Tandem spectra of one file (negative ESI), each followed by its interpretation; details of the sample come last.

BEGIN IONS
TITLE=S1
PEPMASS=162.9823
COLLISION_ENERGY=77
138.129 3
124.894 2
124.088 2
119.051 5
118.993 100 C2F5- loss of CO2
101.025 3
68.026 5
61.988 10
57.085 3
42.953 2
42.035 2
41.969 2
END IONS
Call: Best ion formula, uncertain: C3F5O2-. (p = 0.87). tR 5.8 min.

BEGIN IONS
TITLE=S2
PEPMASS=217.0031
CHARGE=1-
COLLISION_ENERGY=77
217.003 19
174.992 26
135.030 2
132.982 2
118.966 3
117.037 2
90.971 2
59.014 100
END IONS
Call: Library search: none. Formula candidates: C4H11O6P2- 0.14. By mass alone: 59.014 C2H3O2-. The spectrum may be mixed. tR 5.8 min.

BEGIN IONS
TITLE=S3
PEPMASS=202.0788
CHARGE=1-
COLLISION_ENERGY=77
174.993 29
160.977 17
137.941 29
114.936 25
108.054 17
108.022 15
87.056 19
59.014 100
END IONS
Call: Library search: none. Formula: undetermined. tR 5.7 min.

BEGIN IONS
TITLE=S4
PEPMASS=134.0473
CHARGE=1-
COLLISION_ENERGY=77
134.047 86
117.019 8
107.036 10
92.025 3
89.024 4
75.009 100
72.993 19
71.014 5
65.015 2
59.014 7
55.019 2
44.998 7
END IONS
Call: Ion formula C5H4N5-; adduct and structure open. Much of the strong signal is not assigned to this ion. tR 5.8 min.

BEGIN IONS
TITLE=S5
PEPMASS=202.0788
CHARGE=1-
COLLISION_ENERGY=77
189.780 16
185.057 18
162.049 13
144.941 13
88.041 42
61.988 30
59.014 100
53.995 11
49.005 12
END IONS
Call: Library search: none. Formula: undetermined. tR 5.8 min.

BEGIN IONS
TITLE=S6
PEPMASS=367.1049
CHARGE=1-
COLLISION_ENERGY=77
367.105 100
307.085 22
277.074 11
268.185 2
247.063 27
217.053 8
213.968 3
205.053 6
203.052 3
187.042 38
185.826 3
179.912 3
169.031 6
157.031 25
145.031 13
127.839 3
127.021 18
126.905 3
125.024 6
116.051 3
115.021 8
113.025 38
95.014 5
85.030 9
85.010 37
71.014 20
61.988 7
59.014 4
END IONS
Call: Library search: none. Formula: undetermined. Precursor loses C6H10O5 to 205.053, C6H12O6 to 187.042. By mass alone: 125.024 C6H5O3-, 116.051 C8H6N-, 113.025 C5H5O3-, 95.014 C5H3O2-, 85.030 C4H5O2-, 71.014 C3H3O2-, 59.014 C2H3O2-. tR 5.8 min.

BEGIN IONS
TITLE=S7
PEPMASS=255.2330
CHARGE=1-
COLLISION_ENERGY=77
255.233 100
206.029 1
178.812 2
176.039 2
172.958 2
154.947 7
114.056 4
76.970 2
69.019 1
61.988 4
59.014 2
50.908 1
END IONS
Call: Best ion formula, uncertain: C16H31O2-. tR 5.9 min.

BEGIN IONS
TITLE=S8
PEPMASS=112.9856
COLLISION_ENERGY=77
112.986 14 C2F3O2- precursor
85.030 17
84.022 2
68.996 100 CF3- loss of CO2
57.035 5
55.019 2
44.998 3
41.999 1
41.003 1
40.019 3
END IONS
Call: [M-H]- of C2HF3O2; a weak lead is Trifluoroacetic acid, O=C(O)C(F)(F)F or something close to it. Likely class: Carboxylic acids and derivatives. (p = 0.52). tR 5.8 min.
Ranked candidates for C2HF3O2 [M-H]-: 47% Trifluoroacetic acid, O=C(O)C(F)(F)F; 53% other

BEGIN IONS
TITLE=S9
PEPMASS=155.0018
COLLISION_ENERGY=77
130.069 5
80.975 4
76.970 4 CHO2S- loss of C2H6O3
72.993 22 C2HO3- loss of CH6O2S
71.951 3
59.014 100 C2H3O2- loss of CH4O3S
57.952 3
45.964 3
43.004 3
41.999 3
40.991 3
END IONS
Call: Best ion formula, uncertain: C3H7O5S-. This scan alone may not settle the call. (p = 0.70). tR 5.8 min.

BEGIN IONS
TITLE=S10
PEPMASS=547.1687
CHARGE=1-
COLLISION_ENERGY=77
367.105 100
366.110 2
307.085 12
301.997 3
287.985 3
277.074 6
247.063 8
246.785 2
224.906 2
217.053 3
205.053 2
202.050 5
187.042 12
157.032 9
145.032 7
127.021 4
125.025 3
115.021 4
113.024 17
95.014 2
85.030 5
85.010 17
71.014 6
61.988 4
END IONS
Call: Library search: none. Formula: undetermined. Precursor loses C6H12O6 to 367.105. By mass alone: 113.024 C5H5O3-, 85.030 C4H5O2-, 71.014 C3H3O2-. tR 5.8 min.

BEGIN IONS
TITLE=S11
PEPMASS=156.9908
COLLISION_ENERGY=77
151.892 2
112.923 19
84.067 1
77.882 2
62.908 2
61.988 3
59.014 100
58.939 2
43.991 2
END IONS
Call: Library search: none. Formula: undetermined. Precursor loses H3PO4 to 59.014. By mass alone: 59.014 C2H3O2-. The spectrum may be mixed. tR 5.9 min.

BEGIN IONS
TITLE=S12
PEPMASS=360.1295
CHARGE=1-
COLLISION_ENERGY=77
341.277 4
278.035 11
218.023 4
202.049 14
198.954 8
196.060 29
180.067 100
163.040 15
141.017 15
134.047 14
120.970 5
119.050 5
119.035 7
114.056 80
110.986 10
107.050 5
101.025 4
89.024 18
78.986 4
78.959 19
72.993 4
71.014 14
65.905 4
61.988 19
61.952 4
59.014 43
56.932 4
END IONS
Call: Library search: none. Formula: undetermined. Precursor loses C6H12O6 to 180.067. By mass alone: 134.047 C5H4N5-, 119.035 C4H7O4-, 114.056 C5H8NO2-, 89.024 C3H5O3-, 71.014 C3H3O2-, 59.014 C2H3O2-. tR 5.8 min.

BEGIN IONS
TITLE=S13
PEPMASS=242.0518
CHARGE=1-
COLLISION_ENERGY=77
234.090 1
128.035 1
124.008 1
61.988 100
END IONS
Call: Best ion formula, uncertain: C6H12NO9-. This scan alone may not settle the call. (p = 0.80). tR 5.8 min.

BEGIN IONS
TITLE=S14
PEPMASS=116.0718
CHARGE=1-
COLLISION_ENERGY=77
116.072 100 C5H10NO2- precursor
99.926 1
98.025 1
73.030 73 C3H5O2- loss of C2H5N
71.014 1
59.014 1
55.019 5 C3H3O- loss of C2H7NO
43.019 1
END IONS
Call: Ion formula C5H10NO2-; adduct and structure open. This scan alone may not settle the call. (p = 0.98). tR 5.8 min.

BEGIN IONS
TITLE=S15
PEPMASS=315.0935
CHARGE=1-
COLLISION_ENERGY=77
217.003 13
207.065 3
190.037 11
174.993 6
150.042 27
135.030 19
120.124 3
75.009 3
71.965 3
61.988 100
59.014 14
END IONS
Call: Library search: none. Formula: undetermined. Precursor loses C6H12O6 to 135.030. By mass alone: 59.014 C2H3O2-. tR 5.8 min.

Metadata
Sample origin: Mus musculus
Instrument: Thermo orbitrap exploris 240
Study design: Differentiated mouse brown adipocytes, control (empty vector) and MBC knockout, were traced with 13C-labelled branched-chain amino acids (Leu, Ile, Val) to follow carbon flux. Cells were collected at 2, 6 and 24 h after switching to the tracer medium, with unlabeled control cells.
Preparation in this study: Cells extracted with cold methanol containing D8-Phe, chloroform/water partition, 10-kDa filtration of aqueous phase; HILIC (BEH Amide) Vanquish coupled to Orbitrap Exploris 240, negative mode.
This injection: genotype: control (empty vector); material: differentiated brown adipocytes; treatment: unlabeled BCAA; chromatography: HILIC; ACQUITY UPLC BEH Amide (100 × 2.1mm, 1.7um)
Study: 13C BCAA tracing in differentiated brown adipocyte
